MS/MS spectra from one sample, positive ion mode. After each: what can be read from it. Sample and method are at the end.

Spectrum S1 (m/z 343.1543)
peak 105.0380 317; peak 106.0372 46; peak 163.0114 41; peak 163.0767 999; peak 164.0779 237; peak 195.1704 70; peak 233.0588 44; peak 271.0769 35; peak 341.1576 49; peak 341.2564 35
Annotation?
[M+H]+ of C20H22O5; best candidate, uncertain: Di(propylene glycol) dibenzoate, CC(COCC(C)OC(=O)c1ccccc1)OC(=O)c1ccccc1. This scan alone may not settle the call. Confidence 0.50. Retention time: 4.8 min.
Structure candidates for C20H22O5 [M+H]+, most likely first: Di(propylene glycol) dibenzoate, CC(COCC(C)OC(=O)c1ccccc1)OC(=O)c1ccccc1 50%; 2-(2-benzoyloxypropoxy)propyl benzoate, CC(COC(=O)c1ccccc1)OCC(C)OC(=O)c1ccccc1 4%; not listed 46%

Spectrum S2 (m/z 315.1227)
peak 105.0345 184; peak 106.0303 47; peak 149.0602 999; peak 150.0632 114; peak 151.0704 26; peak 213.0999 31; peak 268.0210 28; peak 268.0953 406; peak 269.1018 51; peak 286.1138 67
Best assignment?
[M+H]+ of C18H18O5, probably Diethylene glycol dibenzoate, O=C(OCCOCCOC(=O)c1ccccc1)c1ccccc1. This scan alone may not settle the call. Confidence 0.83. Retention time: 5.3 min.
Structure candidates for C18H18O5 [M+H]+, most likely first: Diethylene glycol dibenzoate, O=C(OCCOCCOC(=O)c1ccccc1)c1ccccc1 83%; not listed 17%

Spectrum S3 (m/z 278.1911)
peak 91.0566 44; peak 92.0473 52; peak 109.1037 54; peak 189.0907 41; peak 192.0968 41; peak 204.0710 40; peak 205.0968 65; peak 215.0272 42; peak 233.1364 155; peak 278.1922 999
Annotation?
The ion is C20H24N+. This scan alone may not settle the call. Retention time: 4.7 min.

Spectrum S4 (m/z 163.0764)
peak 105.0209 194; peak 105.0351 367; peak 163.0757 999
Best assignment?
Likely formula C10H10O2 ([M+H]+, ion C10H11O2+). This scan alone may not settle the call. Confidence 0.72. Retention time: 4.8 min.
Structure candidates for C10H10O2 [M+H]+, most likely first: Benzoylacetone, CC(=O)CC(=O)c1ccccc1 28%; Allyl benzoate, C=CCOC(=O)c1ccccc1 7%; [6-(2-methoxyethenyl)cyclohexa-2,4-dien-1-ylidene]methanone, COC=CC1C=CC=CC1=C=O 5%; not listed 60%

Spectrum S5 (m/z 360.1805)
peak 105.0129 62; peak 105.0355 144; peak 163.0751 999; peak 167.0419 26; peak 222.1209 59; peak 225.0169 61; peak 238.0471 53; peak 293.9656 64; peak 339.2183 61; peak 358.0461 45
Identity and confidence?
[M+NH4]+ of C20H22O5; probably Di(propylene glycol) dibenzoate, CC(COCC(C)OC(=O)c1ccccc1)OC(=O)c1ccccc1 or a near isomer. Class: Benzene and substituted derivatives. This scan alone may not settle the call. Confidence 0.79. Retention time: 4.4 min.
Structure candidates for C20H22O5 [M+NH4]+, most likely first: Di(propylene glycol) dibenzoate, CC(COCC(C)OC(=O)c1ccccc1)OC(=O)c1ccccc1 46%; 2-(2-benzoyloxypropoxy)propyl benzoate, CC(COC(=O)c1ccccc1)OCC(C)OC(=O)c1ccccc1 19%; 2-(1-benzoyloxypropan-2-yloxy)propyl benzoate, CC(COC(=O)c1ccccc1)OC(C)COC(=O)c1ccccc1 9%; 3-(3-benzoyloxypropoxy)propyl benzoate, O=C(OCCCOCCCOC(=O)c1ccccc1)c1ccccc1 8%; not listed 18%

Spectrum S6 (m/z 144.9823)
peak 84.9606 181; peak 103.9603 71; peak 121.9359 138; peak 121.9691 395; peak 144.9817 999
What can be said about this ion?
Best ion formula, uncertain: C5H2N2NaS+. This scan alone may not settle the call. Retention time: 4.9 min.

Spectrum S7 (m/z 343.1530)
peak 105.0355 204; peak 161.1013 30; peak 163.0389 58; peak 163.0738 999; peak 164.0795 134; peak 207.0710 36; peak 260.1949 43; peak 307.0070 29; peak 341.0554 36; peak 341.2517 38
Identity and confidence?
[M+H]+ of C20H22O5; best candidate, uncertain: Di(propylene glycol) dibenzoate, CC(COCC(C)OC(=O)c1ccccc1)OC(=O)c1ccccc1. This scan alone may not settle the call. Confidence 0.56. Retention time: 4.8 min.
Structure candidates for C20H22O5 [M+H]+, most likely first: Di(propylene glycol) dibenzoate, CC(COCC(C)OC(=O)c1ccccc1)OC(=O)c1ccccc1 56%; 2-(2-benzoyloxypropoxy)propyl benzoate, CC(COC(=O)c1ccccc1)OCC(C)OC(=O)c1ccccc1 8%; 3-(3-benzoyloxypropoxy)propyl benzoate, O=C(OCCCOCCCOC(=O)c1ccccc1)c1ccccc1 6%; not listed 30%

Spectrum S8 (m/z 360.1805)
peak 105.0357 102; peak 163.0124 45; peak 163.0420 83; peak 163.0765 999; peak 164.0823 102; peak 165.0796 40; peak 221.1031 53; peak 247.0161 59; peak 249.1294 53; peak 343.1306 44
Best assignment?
[M+NH4]+ of C20H22O5; best candidate, uncertain: Di(propylene glycol) dibenzoate, CC(COCC(C)OC(=O)c1ccccc1)OC(=O)c1ccccc1. Class: Benzene and substituted derivatives. Confidence 0.60. Retention time: 4.4 min.
Structure candidates for C20H22O5 [M+NH4]+, most likely first: Di(propylene glycol) dibenzoate, CC(COCC(C)OC(=O)c1ccccc1)OC(=O)c1ccccc1 60%; 2-(2-benzoyloxypropoxy)propyl benzoate, CC(COC(=O)c1ccccc1)OCC(C)OC(=O)c1ccccc1 14%; 2-(1-benzoyloxypropan-2-yloxy)propyl benzoate, CC(COC(=O)c1ccccc1)OC(C)COC(=O)c1ccccc1 6%; 3-(3-benzoyloxypropoxy)propyl benzoate, O=C(OCCCOCCCOC(=O)c1ccccc1)c1ccccc1 4%; not listed 16%

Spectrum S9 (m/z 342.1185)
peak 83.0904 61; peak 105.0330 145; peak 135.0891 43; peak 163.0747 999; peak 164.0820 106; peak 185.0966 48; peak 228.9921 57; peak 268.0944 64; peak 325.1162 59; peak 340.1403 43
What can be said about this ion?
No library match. Candidate ion formulas, none certain: C15H20NO8+ (61% of fragment height). Retention time: 5.0 min.

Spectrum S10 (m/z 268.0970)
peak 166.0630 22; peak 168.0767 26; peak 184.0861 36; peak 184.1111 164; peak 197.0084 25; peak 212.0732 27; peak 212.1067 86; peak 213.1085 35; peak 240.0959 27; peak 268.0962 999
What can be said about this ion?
Best ion formula, uncertain: C16H14NO3+. Confidence 0.85. Retention time: 5.0 min.
Structure candidates for C16H15NO4 [M+H-H2O]+, most likely first: Coumarin 343, O=C(O)c1cc2cc3c4c(c2oc1=O)CCCN4CCC3 30%; not listed 70%

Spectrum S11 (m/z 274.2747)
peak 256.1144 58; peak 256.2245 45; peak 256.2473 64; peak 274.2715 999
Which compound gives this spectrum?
Best ion formula, uncertain: C16H36NO2+. Retention time: 4.7 min.

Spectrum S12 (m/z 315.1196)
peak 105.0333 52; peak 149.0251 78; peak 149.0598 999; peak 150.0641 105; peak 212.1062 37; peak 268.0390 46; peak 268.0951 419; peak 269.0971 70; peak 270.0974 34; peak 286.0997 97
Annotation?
[M+H]+ of C18H18O5; best candidate, uncertain: Diethylene glycol dibenzoate, O=C(OCCOCCOC(=O)c1ccccc1)c1ccccc1. Confidence 0.62. Retention time: 5.3 min.
Structure candidates for C18H18O5 [M+H]+, most likely first: Diethylene glycol dibenzoate, O=C(OCCOCCOC(=O)c1ccccc1)c1ccccc1 62%; not listed 38%

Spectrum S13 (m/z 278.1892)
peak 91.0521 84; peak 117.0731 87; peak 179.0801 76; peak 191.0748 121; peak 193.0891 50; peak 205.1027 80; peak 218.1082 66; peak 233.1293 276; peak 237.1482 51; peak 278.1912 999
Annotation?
The ion is C20H24N+. Retention time: 4.6 min.

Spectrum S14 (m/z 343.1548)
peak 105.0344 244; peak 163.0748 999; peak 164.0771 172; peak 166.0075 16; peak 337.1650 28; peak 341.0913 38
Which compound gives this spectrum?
[M+H]+ of C20H22O5; best candidate, uncertain: Di(propylene glycol) dibenzoate, CC(COCC(C)OC(=O)c1ccccc1)OC(=O)c1ccccc1. Class: Benzene and substituted derivatives. Confidence 0.61. Retention time: 5.4 min.
Structure candidates for C20H22O5 [M+H]+, most likely first: Di(propylene glycol) dibenzoate, CC(COCC(C)OC(=O)c1ccccc1)OC(=O)c1ccccc1 61%; 2-(2-benzoyloxypropoxy)propyl benzoate, CC(COC(=O)c1ccccc1)OCC(C)OC(=O)c1ccccc1 11%; 3-(3-benzoyloxypropoxy)propyl benzoate, O=C(OCCCOCCCOC(=O)c1ccccc1)c1ccccc1 10%; 2-(1-benzoyloxypropan-2-yloxy)propyl benzoate, CC(COC(=O)c1ccccc1)OC(C)COC(=O)c1ccccc1 9%; not listed 9%

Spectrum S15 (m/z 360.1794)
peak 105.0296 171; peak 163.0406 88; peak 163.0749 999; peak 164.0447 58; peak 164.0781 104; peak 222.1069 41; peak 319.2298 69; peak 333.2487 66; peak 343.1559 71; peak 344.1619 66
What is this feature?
Tentatively Di(propylene glycol) dibenzoate, CC(COCC(C)OC(=O)c1ccccc1)OC(=O)c1ccccc1 or a related isomer (C20H22O5, [M+NH4]+). This scan alone may not settle the call. Confidence 0.60. Retention time: 4.9 min.
Structure candidates for C20H22O5 [M+NH4]+, most likely first: Di(propylene glycol) dibenzoate, CC(COCC(C)OC(=O)c1ccccc1)OC(=O)c1ccccc1 26%; 2-(2-benzoyloxypropoxy)propyl benzoate, CC(COC(=O)c1ccccc1)OCC(C)OC(=O)c1ccccc1 9%; 2-(1-benzoyloxypropan-2-yloxy)propyl benzoate, CC(COC(=O)c1ccccc1)OC(C)COC(=O)c1ccccc1 8%; 3-(3-benzoyloxypropoxy)propyl benzoate, O=C(OCCCOCCCOC(=O)c1ccccc1)c1ccccc1 6%; not listed 51%

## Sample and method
Mass spectrometer: maXis
Study design: Soil swabs were collected near human cadavers placed outdoors at three facilities across four seasons to follow metabolite changes during decomposition. Blank swabs and solvent blanks were included.
This injection: run type: pooled QC; method: reverse phase C18, positive ESI, maXis II
Project: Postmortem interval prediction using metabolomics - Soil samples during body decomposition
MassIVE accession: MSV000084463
